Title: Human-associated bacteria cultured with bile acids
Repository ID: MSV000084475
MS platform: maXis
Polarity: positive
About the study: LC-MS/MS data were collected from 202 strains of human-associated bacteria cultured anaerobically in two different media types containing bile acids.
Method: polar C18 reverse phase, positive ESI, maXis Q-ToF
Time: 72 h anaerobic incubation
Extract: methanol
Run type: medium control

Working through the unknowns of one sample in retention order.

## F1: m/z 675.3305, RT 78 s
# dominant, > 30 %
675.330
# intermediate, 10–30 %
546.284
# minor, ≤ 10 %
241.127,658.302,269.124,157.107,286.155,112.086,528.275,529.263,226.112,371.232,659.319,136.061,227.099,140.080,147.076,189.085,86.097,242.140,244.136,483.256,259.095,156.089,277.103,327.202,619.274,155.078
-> Tentative composition C27H47N8O12+. Estimated probability 0.52.
Structure candidates for C27H46N8O12 [M+H]+, most likely first: CC(=O)NC(CO)C(=O)NC(CCCN=C(N)N)C(=O)NC(CC(C)C)C(=O)NC(CCC(=O)O)C(=O)NC(CCC(=O)O)C(=O)O (10%); CC(C)CC(NC(=O)C(CCC(=O)O)NC(=O)C(N)CCCN=C(N)N)C(=O)NC(CCC(=O)O)C(=O)NC(CCC(=O)O)C(=O)O (4%); CC(C)CC(NC(=O)C(CCCNC(=N)N)NC(=O)C(CCC(=O)O)NC(=O)CCC(N)C(=O)O)C(=O)NC(CCC(=O)O)C(=O)O (in silico) (4%); something else (82%)
Assigned peaks: 86.097 C5H12N+; 112.086 C5H10N3+; 136.061 C4H10NO4+; 147.076 C5H11N2O3+; 156.089 C5H10N5O+; 259.095 C11H11N6O2+; 286.155 C16H20N3O2+; 658.302 C27H44N7O12+ (NH3 lost); 675.330 C27H47N8O12+ precursor

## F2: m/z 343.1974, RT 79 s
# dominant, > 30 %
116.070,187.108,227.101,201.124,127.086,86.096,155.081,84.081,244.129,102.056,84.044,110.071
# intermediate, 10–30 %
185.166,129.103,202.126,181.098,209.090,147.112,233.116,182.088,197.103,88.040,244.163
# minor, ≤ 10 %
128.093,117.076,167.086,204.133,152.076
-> C15H27N4O5+; most likely C15H26N4O5 as [M+H]+. No structure assigned. Estimated probability 0.75.
Assigned peaks: 84.044 C4H6NO+; 84.081 C5H10N+; 86.096 C5H12N+; 88.040 C3H6NO2+; 102.056 C4H8NO2+; 110.071 C5H8N3+; 116.070 C5H10NO2+; 127.086 C6H11N2O+; 129.103 C6H13N2O+; 147.112 C6H15N2O2+; 155.081 C7H11N2O2+; 167.086 C13H11+; 181.098 C9H13N2O2+; 185.166 C10H21N2O+; 187.108 C8H15N2O3+; 197.103 C8H13N4O2+; 201.124 C9H17N2O3+; 244.129 C10H18N3O4+ (C5H9NO lost)

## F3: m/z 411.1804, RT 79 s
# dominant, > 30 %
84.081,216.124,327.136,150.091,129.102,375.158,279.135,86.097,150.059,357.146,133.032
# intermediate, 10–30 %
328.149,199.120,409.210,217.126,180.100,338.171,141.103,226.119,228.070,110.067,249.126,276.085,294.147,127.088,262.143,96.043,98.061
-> C16H31N2O8S+; most likely C16H30N2O8S as [M+H]+. No structure assigned. This scan alone may not settle the call. Estimated probability 0.80.
Structure candidates for C16H30N2O8S [M+H]+, most likely first: CSCCC(NC(=O)C(NCC(=O)C(O)C(O)C(O)CO)C(C)C)C(=O)O (in silico) (7%); CSCCC(NC(=O)C(NCC1(O)OCC(O)C(O)C1O)C(C)C)C(=O)O (in silico) (3%); something else (90%)
Assigned peaks: 84.081 C5H10N+; 86.097 C5H12N+; 96.043 C5H6NO+; 129.102 C6H13N2O+; 133.032 C5H9O2S+; 141.103 C7H13N2O+; 150.059 C5H12NO2S+; 150.091 C9H12NO+; 216.124 C10H18NO4+; 226.119 C12H18O4+•; 228.070 C6H14NO8+; 249.126 C10H21N2O3S+; 262.143 C15H20NO3+; 276.085 C11H16O8+•; 279.135 C14H19N2O4+; 327.136 C15H23N2O4S+ (CH8O4 lost); 375.158 C16H27N2O6S+ (2 H2O lost)

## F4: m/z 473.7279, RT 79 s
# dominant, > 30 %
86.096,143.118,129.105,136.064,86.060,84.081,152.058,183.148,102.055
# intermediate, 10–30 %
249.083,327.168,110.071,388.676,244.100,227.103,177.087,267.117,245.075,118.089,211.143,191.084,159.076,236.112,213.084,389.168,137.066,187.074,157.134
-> Low-mass fragments fit 159.076 C6H11N2O3+, 157.134 C8H17N2O+, 110.071 C5H8N3+, 102.055 C4H8NO2+, 86.096 C5H12N+, 86.060 C4H8NO+, 84.081 C5H10N+. Often a marker: 110.071 (histidine immonium), 86.096 (leucine or isoleucine immonium), 84.081 (lysine or pipecolate immonium); isomers are possible.

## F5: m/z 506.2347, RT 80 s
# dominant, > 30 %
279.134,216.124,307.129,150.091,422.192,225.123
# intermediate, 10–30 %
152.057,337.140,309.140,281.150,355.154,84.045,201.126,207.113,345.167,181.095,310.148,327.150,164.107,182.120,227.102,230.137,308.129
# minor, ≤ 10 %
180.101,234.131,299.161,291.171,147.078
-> C21H36N3O11+; most likely C21H35N3O11 as [M+H]+. No structure assigned. Estimated probability 0.73.
Structure candidates for C21H35N3O11 [M+H]+, most likely first: CC(C)C(NCC(=O)C(O)C(O)C(O)CO)C(=O)NC(CCC(=O)O)C(=O)N1CCCC1C(=O)O (in silico) (13%); something else (87%)
Assigned peaks: 84.045 C4H6NO+; 150.091 C9H12NO+; 164.107 C10H14NO+; 180.101 C10H14NO2+; 201.126 C12H15N3+•; 207.113 C11H15N2O2+; 216.124 C10H18NO4+; 225.123 C11H17N2O3+; 227.102 C10H15N2O4+; 279.134 C14H19N2O4+; 281.150 C14H21N2O4+; 291.171 C16H23N2O3+; 299.161 C14H23N2O5+; 310.148 C12H24NO8+; 345.167 C15H25N2O7+; 355.154 C19H21N3O4+•; 422.192 C20H28N3O7+ (CH8O4 lost)

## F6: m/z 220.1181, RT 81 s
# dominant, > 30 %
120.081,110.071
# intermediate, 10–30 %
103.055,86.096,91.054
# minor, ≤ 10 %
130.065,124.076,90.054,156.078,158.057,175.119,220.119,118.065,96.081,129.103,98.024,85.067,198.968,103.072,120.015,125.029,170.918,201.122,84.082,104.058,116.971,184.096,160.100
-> Likely pantothenic acid, CC(C)(CO)C(O)C(=O)NCCC(=O)O (C9H17NO5, [M+H]+). This scan alone may not settle the call. Estimated probability 0.72.
Structure candidates for C9H17NO5 [M+H]+, most likely first: pantothenic acid, CC(C)(CO)C(O)C(=O)NCCC(=O)O (72%); something else (28%)
Assigned peaks: 86.096 C5H12N+; 91.054 C7H7+; 96.081 C6H10N+; 98.024 C4H4NO2+; 103.055 C8H7+; 118.065 C8H8N+; 120.081 C8H10N+; 124.076 C7H10NO+ (C2H8O4 lost); 130.065 C9H8N+ (H10O5 lost); 220.119 C9H18NO5+ precursor

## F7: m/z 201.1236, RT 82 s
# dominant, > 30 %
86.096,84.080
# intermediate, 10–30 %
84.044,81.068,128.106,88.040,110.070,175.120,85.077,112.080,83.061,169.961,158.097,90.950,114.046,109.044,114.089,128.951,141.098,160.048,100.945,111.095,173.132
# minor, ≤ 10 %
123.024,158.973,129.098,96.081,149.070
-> Tentative composition C9H17N2O3+. Possibly formed in the source. Estimated probability 0.80.
Assigned peaks: 84.044 C4H6NO+; 84.080 C5H10N+; 86.096 C5H12N+; 88.040 C3H6NO2+; 96.081 C6H10N+; 114.046 C9H6+•; 128.106 C7H14NO+ (C2H3NO2 lost)

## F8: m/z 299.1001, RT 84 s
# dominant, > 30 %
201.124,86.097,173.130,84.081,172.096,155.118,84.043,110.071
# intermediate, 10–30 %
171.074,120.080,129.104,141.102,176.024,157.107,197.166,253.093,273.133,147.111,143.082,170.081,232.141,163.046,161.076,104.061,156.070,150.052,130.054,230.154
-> Mass differences fit H3PO4 to 201.124. Low-mass fragments fit 120.080 C8H10N+, 86.097 C5H12N+, 84.081 C5H10N+. Often a marker: 120.080 (phenylalanine immonium), 86.097 (leucine or isoleucine immonium), 84.081 (lysine or pipecolate immonium); isomers are possible.

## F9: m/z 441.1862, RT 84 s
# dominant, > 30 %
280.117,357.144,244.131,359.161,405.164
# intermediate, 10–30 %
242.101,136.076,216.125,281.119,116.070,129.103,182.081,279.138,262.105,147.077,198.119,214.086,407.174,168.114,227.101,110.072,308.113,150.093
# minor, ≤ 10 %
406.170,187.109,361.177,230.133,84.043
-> Tentative composition C20H29N2O9+. Estimated probability 0.53.
Structure candidates for C20H28N2O9 [M+H]+, most likely first: O=C(CNC(Cc1ccc(O)cc1)C(=O)N1CCCC1C(=O)O)C(O)C(O)C(O)CO (in silico) (8%); O=C(O)C1CCCN1C(=O)C(Cc1ccc(O)cc1)NCC1(O)OC(CO)C(O)C1O (in silico) (5%); something else (87%)
Assigned peaks: 116.070 C5H10NO2+; 129.103 C6H13N2O+; 136.076 C8H10NO+; 147.077 C5H11N2O3+; 182.081 C9H12NO3+; 187.109 C8H15N2O3+; 214.086 C13H12NO2+; 216.125 C13H16N2O+•; 227.101 C10H15N2O4+; 242.101 C11H16NO5+; 279.138 C19H19O2+; 280.117 C14H18NO5+; 308.113 C15H18NO6+; 357.144 C19H21N2O5+ (CH8O4 lost); 359.161 C19H23N2O5+ (CH6O4 lost); 361.177 C19H25N2O5+ (CH4O4 lost); 405.164 C20H25N2O7+ (2 H2O lost)

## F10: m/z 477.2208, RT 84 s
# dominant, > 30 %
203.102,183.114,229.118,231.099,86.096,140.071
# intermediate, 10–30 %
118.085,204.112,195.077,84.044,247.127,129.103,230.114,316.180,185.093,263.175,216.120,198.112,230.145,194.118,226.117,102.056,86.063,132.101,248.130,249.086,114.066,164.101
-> C19H33N4O10+; most likely C19H32N4O10 as [M+H]+. No structure assigned. This scan alone may not settle the call. Estimated probability 0.85.
Assigned peaks: 84.044 C4H6NO+; 86.096 C5H12N+; 114.066 C4H8N3O+; 129.103 C6H13N2O+; 140.071 C7H10NO2+; 185.093 C8H13N2O3+; 194.118 C11H16NO2+; 195.077 C9H11N2O3+; 198.112 C10H16NO3+; 203.102 C8H15N2O4+; 204.112 C11H14N3O+; 229.118 C10H17N2O4+; 230.114 C9H16N3O4+; 231.099 C9H15N2O5+; 247.127 C10H19N2O5+; 248.130 C17H16N2+•; 249.086 C12H13N2O4+; 263.175 C15H23N2O2+; 316.180 C18H24N2O3+•

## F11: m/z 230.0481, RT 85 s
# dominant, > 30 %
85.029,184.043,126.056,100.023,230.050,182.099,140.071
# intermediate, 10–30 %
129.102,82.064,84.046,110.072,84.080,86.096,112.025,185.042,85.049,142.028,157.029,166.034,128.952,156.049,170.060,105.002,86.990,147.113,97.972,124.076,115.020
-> The ion is C9H12NO4S+. This scan alone may not settle the call.

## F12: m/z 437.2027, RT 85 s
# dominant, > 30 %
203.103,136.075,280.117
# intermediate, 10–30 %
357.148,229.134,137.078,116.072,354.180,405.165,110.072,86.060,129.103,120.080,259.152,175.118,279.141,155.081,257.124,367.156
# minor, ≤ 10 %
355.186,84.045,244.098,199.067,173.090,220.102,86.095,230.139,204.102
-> Tentative composition C20H29N4O7+. Estimated probability 0.53.
Assigned peaks: 84.045 C4H6NO+; 86.060 C4H8NO+; 86.095 C5H12N+; 110.072 C5H8N3+; 120.080 C8H10N+; 129.103 C6H13N2O+; 136.075 C8H10NO+; 155.081 C7H11N2O2+; 175.118 C6H15N4O2+; 203.103 C8H15N2O4+; 204.102 C12H14NO2+; 229.134 C14H17N2O+; 244.098 C14H14NO3+; 257.124 C10H17N4O4+; 355.186 C17H27N2O6+ (C3H2N2O lost)

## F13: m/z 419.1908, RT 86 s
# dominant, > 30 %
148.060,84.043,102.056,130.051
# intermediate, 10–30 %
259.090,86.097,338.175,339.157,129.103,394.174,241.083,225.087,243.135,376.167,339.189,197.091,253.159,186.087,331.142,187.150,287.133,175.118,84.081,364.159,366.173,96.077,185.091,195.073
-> Low-mass fragments fit 130.051 C5H8NO3+, 86.097 C5H12N+, 84.081 C5H10N+. Often a marker: 86.097 (leucine or isoleucine immonium); isomers are possible.

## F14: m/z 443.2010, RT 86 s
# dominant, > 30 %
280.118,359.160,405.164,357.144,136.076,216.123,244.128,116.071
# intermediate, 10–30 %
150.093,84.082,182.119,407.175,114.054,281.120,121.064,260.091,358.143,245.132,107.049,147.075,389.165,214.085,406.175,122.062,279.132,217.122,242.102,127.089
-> C20H31N2O9+; most likely C20H30N2O9 as [M+H]+. No structure assigned. Estimated probability 0.71.
Structure candidates for C20H30N2O9 [M+H]+, most likely first: CC(C)C(NC(=O)C(Cc1ccc(O)cc1)NCC(=O)C(O)C(O)C(O)CO)C(=O)O (in silico) (6%); CC(C)C(NC(=O)C(Cc1ccc(O)cc1)NCC1(O)OC(CO)C(O)C1O)C(=O)O (in silico) (5%); something else (89%)
Assigned peaks: 84.082 C5H10N+; 107.049 C7H7O+; 114.054 C5H8NO2+; 116.071 C5H10NO2+; 121.064 C8H9O+; 136.076 C8H10NO+; 214.085 C13H12NO2+; 216.123 C10H18NO4+; 217.122 C14H17O2+; 242.102 C11H16NO5+; 279.132 C14H19N2O4+; 280.118 C14H18NO5+; 357.144 C19H21N2O5+ (CH10O4 lost); 359.160 C19H23N2O5+ (CH8O4 lost); 406.175 C20H26N2O7+•

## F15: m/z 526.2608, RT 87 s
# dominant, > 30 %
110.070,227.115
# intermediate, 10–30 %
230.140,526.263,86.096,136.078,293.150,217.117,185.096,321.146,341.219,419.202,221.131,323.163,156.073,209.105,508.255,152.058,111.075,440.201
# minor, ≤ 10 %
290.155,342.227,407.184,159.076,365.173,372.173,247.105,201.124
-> C22H36N7O8+; most likely C22H35N7O8 as [M+H]+. No structure assigned. Class: Polypeptides. This scan alone may not settle the call. Estimated probability 0.90.
Structure candidates for C22H35N7O8 [M+H]+, most likely first: CCC(C)C(NC(=O)CNC(=O)C(N)CCC(=O)O)C(=O)NC(Cc1cnc[nH]1)C(=O)NC(C)C(=O)O (in silico) (11%); CC(C)CC(NC(=O)CNC(=O)C(N)CCC(=O)O)C(=O)NC(Cc1cnc[nH]1)C(=O)NC(C)C(=O)O (6%); something else (83%)
Assigned peaks: 86.096 C5H12N+; 110.070 C5H8N3+; 152.058 C7H8N2O2+•; 159.076 C6H11N2O3+; 185.096 C13H13O+; 201.124 C9H17N2O3+; 209.105 C11H15NO3+•; 221.131 C17H17+; 227.115 C9H15N4O3+; 293.150 C15H21N2O4+; 321.146 C16H21N2O5+; 341.219 C16H29N4O4+; 407.184 C21H23N6O3+; 419.202 C19H27N6O5+; 440.201 C20H30N3O8+ (C2H6N4 lost); 526.263 C22H36N7O8+ precursor

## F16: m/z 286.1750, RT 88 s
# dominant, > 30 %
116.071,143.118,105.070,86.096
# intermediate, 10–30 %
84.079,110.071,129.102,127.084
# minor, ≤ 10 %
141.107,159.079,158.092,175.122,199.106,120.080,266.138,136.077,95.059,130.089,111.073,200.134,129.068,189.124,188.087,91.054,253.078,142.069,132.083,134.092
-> Tentative composition C13H24N3O4+. Class: Carboxylic acids and derivatives. Estimated probability 0.55.
Structure candidates for C13H23N3O4 [M+H]+, most likely first: CC(C)CC(N)C(=O)NCC(=O)N1CCCC1C(=O)O (21%); Gly-Leu-Pro, CC(C)CC(NC(=O)CN)C(=O)N1CCCC1C(=O)O (8%); Ile-Gly-Pro, CCC(C)C(N)C(=O)NCC(=O)N1CCCC1C(=O)O (6%); Gly-Ile-Pro, CCC(C)C(NC(=O)CN)C(=O)N1CCCC1C(=O)O (4%); Val-Ala-Pro, CC(NC(=O)C(N)C(C)C)C(=O)N1CCCC1C(=O)O (3%); something else (58%)
Assigned peaks: 86.096 C5H12N+; 91.054 C7H7+; 105.070 C8H9+; 110.071 C5H8N3+; 116.071 C5H10NO2+; 120.080 C8H10N+; 129.102 C6H13N2O+; 134.092 C4H12N3O2+; 136.077 C8H10NO+; 143.118 C7H15N2O+; 158.092 C6H12N3O2+; 189.124 C8H17N2O3+ (C5H7NO lost)

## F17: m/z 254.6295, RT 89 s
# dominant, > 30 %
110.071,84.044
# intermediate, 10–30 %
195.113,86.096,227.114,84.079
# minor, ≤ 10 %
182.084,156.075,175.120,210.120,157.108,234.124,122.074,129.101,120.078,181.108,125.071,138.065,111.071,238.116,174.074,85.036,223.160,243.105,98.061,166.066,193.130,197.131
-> Unknown.

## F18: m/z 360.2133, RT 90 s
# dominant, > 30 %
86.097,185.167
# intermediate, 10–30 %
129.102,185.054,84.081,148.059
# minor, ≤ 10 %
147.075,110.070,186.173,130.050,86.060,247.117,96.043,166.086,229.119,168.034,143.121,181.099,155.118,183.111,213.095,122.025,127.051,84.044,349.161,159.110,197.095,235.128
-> C16H30N3O6+; most likely C16H29N3O6 as [M+H]+. No structure assigned. Estimated probability 0.78.
Structure candidates for C16H29N3O6 [M+H]+, most likely first: Leu-Val-Glu, CC(C)CC(N)C(=O)NC(C(=O)NC(CCC(=O)O)C(=O)O)C(C)C (18%); Ile-Val-Glu, CCC(C)C(N)C(=O)NC(C(=O)NC(CCC(=O)O)C(=O)O)C(C)C (12%); Val-Ile-Glu, CCC(C)C(NC(=O)C(N)C(C)C)C(=O)NC(CCC(=O)O)C(=O)O (10%); CC(=O)NC(CO)C(=O)NC(CC(C)C)C(=O)NC(C(=O)O)C(C)C (6%); something else (54%)
Assigned peaks: 84.044 C4H6NO+; 84.081 C5H10N+; 86.060 C4H8NO+; 86.097 C5H12N+; 129.102 C6H13N2O+; 130.050 C5H8NO3+; 155.118 C8H15N2O+; 166.086 C9H12NO2+; 197.095 C14H13O+; 229.119 C10H17N2O4+; 235.128 C9H19N2O5+; 247.117 C11H19O6+

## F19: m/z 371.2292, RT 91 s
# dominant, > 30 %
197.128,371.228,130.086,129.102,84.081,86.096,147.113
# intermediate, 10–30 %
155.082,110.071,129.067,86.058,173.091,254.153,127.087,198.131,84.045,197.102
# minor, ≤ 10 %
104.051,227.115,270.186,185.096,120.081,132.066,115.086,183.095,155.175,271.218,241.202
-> Tentative composition C17H31N4O5+. Estimated probability 0.66.
Assigned peaks: 84.045 C4H6NO+; 84.081 C5H10N+; 86.096 C5H12N+; 110.071 C5H8N3+; 115.086 C5H11N2O+; 120.081 C8H10N+; 127.087 C6H11N2O+; 129.102 C6H13N2O+; 130.086 C6H12NO2+; 132.066 C5H10NO3+; 147.113 C6H15N2O2+; 155.082 C7H11N2O2+; 173.091 C7H13N2O3+; 185.096 C13H13O+; 197.128 C10H17N2O2+; 227.115 C9H15N4O3+; 241.202 C12H25N4O+; 254.153 C15H18N4+•; 371.228 C17H31N4O5+ precursor
